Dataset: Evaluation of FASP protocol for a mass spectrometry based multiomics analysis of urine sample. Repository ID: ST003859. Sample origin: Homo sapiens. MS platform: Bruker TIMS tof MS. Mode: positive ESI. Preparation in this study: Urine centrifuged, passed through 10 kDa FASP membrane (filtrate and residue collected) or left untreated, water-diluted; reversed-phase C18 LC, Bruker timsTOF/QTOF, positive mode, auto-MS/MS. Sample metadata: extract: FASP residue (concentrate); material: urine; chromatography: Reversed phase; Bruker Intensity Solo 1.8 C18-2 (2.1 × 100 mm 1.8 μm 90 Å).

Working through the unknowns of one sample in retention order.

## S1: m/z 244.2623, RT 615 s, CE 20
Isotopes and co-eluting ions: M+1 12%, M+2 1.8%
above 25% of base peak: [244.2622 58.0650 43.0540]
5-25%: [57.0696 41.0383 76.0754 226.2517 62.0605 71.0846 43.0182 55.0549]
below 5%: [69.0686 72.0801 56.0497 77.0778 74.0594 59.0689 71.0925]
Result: Ion formula C15H34NO+; adduct and structure open. A better scan would help confirm this. Estimated probability 0.96.
Structure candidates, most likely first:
- dodecyl-(hydroxymethyl)-dimethylazanium, CCCCCCCCCCCC[N+](C)(C)CO as [M]+, p=0.06
- 2-[dodecyl(methyl)amino]ethanol, CCCCCCCCCCCCN(C)CCO as [M+H]+, p=0.05
- laurixamine, CCCCCCCCCCCCOCCCN as [M+H]+, p=0.03
- other, p=0.86
Peaks:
- 244.2622: C15H34NO+ precursor
- 226.2517: C15H32N+ loss of H2O
- 76.0754: C3H10NO+ loss of C12H24
- 74.0594: C3H8NO+ loss of C12H26
- 72.0801: C4H10N+ loss of C11H24O
- 71.0846: C5H11+ loss of C10H23NO
- 69.0686: C5H9+ loss of C10H25NO
- 62.0605: C2H8NO+ loss of C13H26
- 58.0650: C3H8N+ loss of C12H26O
- 57.0696: C4H9+ loss of C11H25NO
- 56.0497: C3H6N+ loss of C12H28O
- 55.0549: C4H7+ loss of C11H27NO
- 43.0540: C3H7+
- 43.0182: C2H3O+
- 41.0383: C3H5+

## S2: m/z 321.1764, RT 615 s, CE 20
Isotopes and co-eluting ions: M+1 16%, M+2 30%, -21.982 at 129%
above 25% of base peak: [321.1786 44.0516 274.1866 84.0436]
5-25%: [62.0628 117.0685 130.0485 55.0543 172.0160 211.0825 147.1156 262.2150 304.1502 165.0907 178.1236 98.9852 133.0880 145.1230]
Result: Best ion formula, uncertain: C15H26N2NaO4+. Another ion of the same compound would help confirm this. Estimated probability 0.69.
Peaks:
- 321.1786: C15H26N2NaO4+ precursor
- 304.1502: C15H23NNaO4+ loss of NH3
- 211.0825: C10H13NO4+•
- 165.0907: C10H13O2+ loss of C5H13N2NaO2
- 147.1156: C11H15+ loss of C4H11N2NaO4
- 130.0485: C5H8NO3+ loss of C10H18NNaO
- 117.0685: C9H9+
- 84.0436: C4H6NO+
- 55.0543: C4H7+

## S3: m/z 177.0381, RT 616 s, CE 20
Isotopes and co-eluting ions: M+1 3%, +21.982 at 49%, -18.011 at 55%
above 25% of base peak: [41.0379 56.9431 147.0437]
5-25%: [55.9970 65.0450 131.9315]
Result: Best ion formula, uncertain: C6H9O6+. A better scan would help confirm this. Much of the strong signal is not assigned to this ion.

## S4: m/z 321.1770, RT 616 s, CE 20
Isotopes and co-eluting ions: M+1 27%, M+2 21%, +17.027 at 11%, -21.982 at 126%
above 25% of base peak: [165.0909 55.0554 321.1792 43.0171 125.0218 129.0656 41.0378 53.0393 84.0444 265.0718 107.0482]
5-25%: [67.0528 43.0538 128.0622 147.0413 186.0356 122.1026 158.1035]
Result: Fragments with one fitting formula: 165.0909 C10H13O2+, 129.0656 C5H9N2O2+, 84.0444 C4H6NO+, 43.0538 C3H7+, 43.0171 C2H3O+, 41.0378 C3H5+. Commonly read as 84.0444 (glutamate or glutamine fragment), though other structures fit. No formula scored well. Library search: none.

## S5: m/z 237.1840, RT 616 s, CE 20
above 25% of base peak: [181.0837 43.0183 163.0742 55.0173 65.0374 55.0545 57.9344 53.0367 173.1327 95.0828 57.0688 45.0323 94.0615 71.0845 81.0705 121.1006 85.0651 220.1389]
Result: Best ion formula, uncertain: C15H25O2+. The spectrum may be mixed.

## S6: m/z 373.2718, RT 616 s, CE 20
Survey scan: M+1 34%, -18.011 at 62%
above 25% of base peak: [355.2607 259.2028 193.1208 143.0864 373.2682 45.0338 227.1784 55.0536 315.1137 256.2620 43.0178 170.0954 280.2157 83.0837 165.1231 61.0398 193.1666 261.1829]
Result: Ion formula C24H37O3+; adduct and structure open. Much of the strong signal is not assigned to this ion.

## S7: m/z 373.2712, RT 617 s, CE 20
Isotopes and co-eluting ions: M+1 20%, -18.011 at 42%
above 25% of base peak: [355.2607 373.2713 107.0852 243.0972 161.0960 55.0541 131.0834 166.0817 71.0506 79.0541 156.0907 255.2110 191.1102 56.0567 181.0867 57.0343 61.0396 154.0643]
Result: Ion formula C24H37O3+; adduct and structure open. A better scan would help confirm this.

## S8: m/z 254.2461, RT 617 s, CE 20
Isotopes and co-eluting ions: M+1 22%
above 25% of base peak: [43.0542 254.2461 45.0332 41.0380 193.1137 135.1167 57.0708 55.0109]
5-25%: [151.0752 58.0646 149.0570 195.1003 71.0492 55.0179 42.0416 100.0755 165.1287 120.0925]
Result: Best ion formula, uncertain: C16H32NO+. Estimated probability 0.66.
Peaks:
- 254.2461: C16H32NO+ precursor
- 135.1167: C10H15+ loss of C6H17NO
- 120.0925: C9H12+•
- 100.0755: C5H10NO+ loss of C11H22
- 71.0492: C4H7O+ loss of C12H25N
- 58.0646: C3H8N+ loss of C13H24O
- 55.0179: C3H3O+ loss of C13H29N
- 45.0332: C2H5O+
- 43.0542: C3H7+
- 41.0380: C3H5+

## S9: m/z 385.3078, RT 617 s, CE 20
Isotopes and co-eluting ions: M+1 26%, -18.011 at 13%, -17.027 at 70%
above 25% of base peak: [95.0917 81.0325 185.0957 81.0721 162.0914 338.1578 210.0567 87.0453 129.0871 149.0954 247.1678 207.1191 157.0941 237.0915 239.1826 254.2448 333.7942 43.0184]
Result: Best ion formula, uncertain: C26H41O2+. May be an in-source fragment. Much of the strong signal is not assigned to this ion.

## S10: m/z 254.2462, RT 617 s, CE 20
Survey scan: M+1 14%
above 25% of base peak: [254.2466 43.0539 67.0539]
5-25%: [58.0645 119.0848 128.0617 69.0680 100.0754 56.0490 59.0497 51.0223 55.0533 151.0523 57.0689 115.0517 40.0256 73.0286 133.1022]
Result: Best ion formula, uncertain: C16H32NO+. Estimated probability 0.77.
Peaks:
- 254.2466: C16H32NO+ precursor
- 119.0848: C9H11+ loss of C7H21NO
- 100.0754: C5H10NO+ loss of C11H22
- 67.0539: C5H7+ loss of C11H25NO
- 59.0497: C3H7O+ loss of C13H25N
- 58.0645: C3H8N+ loss of C13H24O
- 57.0689: C4H9+ loss of C12H23NO
- 56.0490: C3H6N+ loss of C13H26O
- 55.0533: C4H7+ loss of C12H25NO
- 51.0223: C4H3+
- 43.0539: C3H7+

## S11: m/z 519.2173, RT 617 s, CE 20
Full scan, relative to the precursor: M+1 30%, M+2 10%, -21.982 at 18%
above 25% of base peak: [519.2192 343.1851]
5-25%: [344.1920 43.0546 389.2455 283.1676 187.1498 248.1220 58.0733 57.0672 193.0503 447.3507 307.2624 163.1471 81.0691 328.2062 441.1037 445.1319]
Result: Best ion formula, uncertain: C25H36NaO10+. A better scan would help confirm this.

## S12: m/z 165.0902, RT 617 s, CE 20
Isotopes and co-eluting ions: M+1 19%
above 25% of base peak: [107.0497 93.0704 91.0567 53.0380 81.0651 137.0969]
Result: Ion formula C10H13O2+; adduct and structure open. May be an in-source fragment.

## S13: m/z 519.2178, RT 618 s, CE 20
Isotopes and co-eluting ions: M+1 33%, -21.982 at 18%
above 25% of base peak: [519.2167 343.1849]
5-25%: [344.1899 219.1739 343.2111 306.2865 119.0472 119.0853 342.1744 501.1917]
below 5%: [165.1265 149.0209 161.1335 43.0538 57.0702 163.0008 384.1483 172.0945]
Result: Best ion formula, uncertain: C25H36NaO10+. A better scan would help confirm this.

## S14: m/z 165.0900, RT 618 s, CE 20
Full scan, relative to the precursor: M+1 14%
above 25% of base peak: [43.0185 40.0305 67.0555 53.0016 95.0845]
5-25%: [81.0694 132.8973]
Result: Best ion formula, uncertain: C10H13O2+. May be an in-source fragment. Estimated probability 0.84.
Peaks:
- 95.0845: C7H11+ loss of C3H2O2
- 81.0694: C6H9+ loss of C4H4O2
- 53.0016: C3HO+ loss of C7H12O
- 43.0185: C2H3O+ loss of C8H10O

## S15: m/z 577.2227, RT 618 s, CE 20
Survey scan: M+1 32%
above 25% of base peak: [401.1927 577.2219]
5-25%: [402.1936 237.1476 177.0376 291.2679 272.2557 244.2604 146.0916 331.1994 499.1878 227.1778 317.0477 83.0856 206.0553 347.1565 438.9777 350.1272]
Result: Precursor loses C6H8O6 to 401.1927. Fragments with one fitting formula: 146.0916 C5H12N3O2+, 83.0856 C6H11+. No formula scored well. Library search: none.

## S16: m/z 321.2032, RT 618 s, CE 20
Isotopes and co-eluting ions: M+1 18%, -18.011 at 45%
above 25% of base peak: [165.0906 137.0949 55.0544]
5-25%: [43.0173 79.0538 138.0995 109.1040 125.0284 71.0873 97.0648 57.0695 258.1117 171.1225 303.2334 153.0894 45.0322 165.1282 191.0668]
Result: Tentatively 5'-Carboxy-alpha-chromanol, Cc1c(C)c2c(c(C)c1O)CCC(C)(CCCC(C)C(=O)O)O2 or a related isomer (C19H28O4, [M+H]+). A better scan would help confirm this. Estimated probability 0.53.
Structure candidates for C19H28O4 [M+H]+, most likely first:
- 5'-Carboxy-alpha-chromanol, Cc1c(C)c2c(c(C)c1O)CCC(C)(CCCC(C)C(=O)O)O2, p=0.35
- Cc1c(C)c2c(c(C)c1O)CCC(C)(CCC(=O)OC(C)C)O2, p=0.05
- other, p=0.60
Peaks:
- 165.0906: C10H13O2+ loss of C9H16O2
- 137.0949: C9H13O+ loss of C10H16O3
- 97.0648: C6H9O+
- 79.0538: C6H7+
- 57.0695: C4H9+
- 55.0544: C4H7+
- 43.0173: C2H3O+

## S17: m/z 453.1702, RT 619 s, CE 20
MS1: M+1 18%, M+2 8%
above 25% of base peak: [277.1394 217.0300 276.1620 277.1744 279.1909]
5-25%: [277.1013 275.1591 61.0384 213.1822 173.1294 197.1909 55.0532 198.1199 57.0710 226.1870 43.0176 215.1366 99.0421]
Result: Best ion formula, uncertain: C20H30NaO10+. A better scan would help confirm this.

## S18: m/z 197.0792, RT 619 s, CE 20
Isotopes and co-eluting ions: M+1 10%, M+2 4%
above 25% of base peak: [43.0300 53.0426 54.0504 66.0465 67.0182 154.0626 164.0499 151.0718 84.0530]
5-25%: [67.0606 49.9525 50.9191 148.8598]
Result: Ion formula C10H13O4+; adduct and structure open. A better scan would help confirm this. Much of the strong signal is not assigned to this ion.

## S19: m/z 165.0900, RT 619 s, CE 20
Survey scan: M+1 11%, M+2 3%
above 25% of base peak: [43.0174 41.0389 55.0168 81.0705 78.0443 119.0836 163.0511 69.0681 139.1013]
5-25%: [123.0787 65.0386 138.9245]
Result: Best ion formula, uncertain: C10H13O2+. May be an in-source fragment. Estimated probability 0.79.
Peaks:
- 81.0705: C6H9+ loss of C4H4O2
- 65.0386: C5H5+ loss of C5H8O2
- 55.0168: C3H3O+ loss of C7H10O
- 43.0174: C2H3O+ loss of C8H10O
- 41.0389: C3H5+ loss of C7H8O2

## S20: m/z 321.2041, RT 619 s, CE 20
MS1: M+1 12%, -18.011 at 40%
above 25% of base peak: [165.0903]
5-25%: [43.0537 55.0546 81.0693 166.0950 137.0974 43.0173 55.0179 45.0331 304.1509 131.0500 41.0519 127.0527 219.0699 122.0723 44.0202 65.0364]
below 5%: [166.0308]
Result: Tentatively 5'-Carboxy-alpha-chromanol, Cc1c(C)c2c(c(C)c1O)CCC(C)(CCCC(C)C(=O)O)O2 (C19H28O4, [M+H]+). Estimated probability 0.54.
Structure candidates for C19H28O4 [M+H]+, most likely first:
- 5'-Carboxy-alpha-chromanol, Cc1c(C)c2c(c(C)c1O)CCC(C)(CCCC(C)C(=O)O)O2, p=0.54
- Cc1c(C)c2c(c(C)c1O)CCC(C)(CCC(=O)OC(C)C)O2, p=0.10
- other, p=0.36
Peaks:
- 165.0903: C10H13O2+ loss of C9H16O2
- 81.0693: C6H9+
- 55.0546: C4H7+
- 55.0179: C3H3O+
- 45.0331: C2H5O+
- 43.0537: C3H7+
- 43.0173: C2H3O+

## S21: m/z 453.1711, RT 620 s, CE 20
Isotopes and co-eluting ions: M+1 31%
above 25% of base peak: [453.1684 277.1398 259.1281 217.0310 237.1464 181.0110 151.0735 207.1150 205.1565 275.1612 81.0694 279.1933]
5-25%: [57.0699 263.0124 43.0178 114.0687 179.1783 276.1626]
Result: Precursor loses C6H8O6 to 277.1398. Fragments with one fitting formula: 81.0694 C6H9+, 57.0699 C4H9+, 43.0178 C2H3O+. No formula scored well. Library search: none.

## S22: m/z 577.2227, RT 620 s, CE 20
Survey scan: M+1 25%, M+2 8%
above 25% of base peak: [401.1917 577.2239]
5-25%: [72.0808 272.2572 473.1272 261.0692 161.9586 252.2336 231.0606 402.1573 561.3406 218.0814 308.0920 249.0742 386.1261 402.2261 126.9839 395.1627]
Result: Precursor loses C6H8O6 to 401.1917. Fragments with one fitting formula: 72.0808 C4H10N+. No formula scored well. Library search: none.

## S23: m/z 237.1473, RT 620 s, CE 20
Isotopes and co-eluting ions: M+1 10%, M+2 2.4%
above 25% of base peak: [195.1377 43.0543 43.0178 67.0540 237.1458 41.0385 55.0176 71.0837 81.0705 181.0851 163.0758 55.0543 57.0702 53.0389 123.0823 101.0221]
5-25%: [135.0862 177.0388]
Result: Precursor loses C2H2O to 195.1377, C4H8 to 181.0851. Ranked ion formulas (unconfirmed): C14H21O3+, score 0.75. If C14H21O3+: fragments: 195.1377 C12H19O2+, 181.0851 C10H13O3+, 101.0221 C4H5O3+, 81.0705 C6H9+, 67.0540 C5H7+, 57.0702 C4H9+, 55.0543 C4H7+, 55.0176 C3H3O+, 53.0389 C4H5+, 43.0543 C3H7+, 43.0178 C2H3O+, 41.0385 C3H5+. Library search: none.

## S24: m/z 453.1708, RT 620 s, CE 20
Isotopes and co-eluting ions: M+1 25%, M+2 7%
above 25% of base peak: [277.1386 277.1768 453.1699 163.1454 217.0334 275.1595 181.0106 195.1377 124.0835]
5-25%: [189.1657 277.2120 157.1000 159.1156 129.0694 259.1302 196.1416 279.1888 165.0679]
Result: Best ion formula, uncertain: C20H30NaO10+. Estimated probability 0.63.
Peaks:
- 453.1699: C20H30NaO10+ precursor
- 277.1768: C15H26NaO3+ loss of C5H4O7
- 259.1302: C14H20NaO3+ loss of C6H10O7
- 217.0334: C8H9O7+
- 195.1377: C12H19O2+
- 181.0106: C6H6NaO5+
- 159.1156: C12H15+
- 157.1000: C12H13+
- 129.0694: C10H9+

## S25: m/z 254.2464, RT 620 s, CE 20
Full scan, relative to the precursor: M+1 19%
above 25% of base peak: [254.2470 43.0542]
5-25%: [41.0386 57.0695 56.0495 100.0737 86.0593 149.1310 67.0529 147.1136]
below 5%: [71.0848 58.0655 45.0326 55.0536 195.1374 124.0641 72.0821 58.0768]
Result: Best ion formula, uncertain: C16H32NO+. Estimated probability 0.85.
Peaks:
- 254.2470: C16H32NO+ precursor
- 86.0593: C4H8NO+ loss of C12H24
- 71.0848: C5H11+ loss of C11H21NO
- 58.0655: C3H8N+ loss of C13H24O
- 57.0695: C4H9+ loss of C12H23NO
- 56.0495: C3H6N+ loss of C13H26O
- 55.0536: C4H7+ loss of C12H25NO
- 45.0326: C2H5O+
- 43.0542: C3H7+
- 41.0386: C3H5+
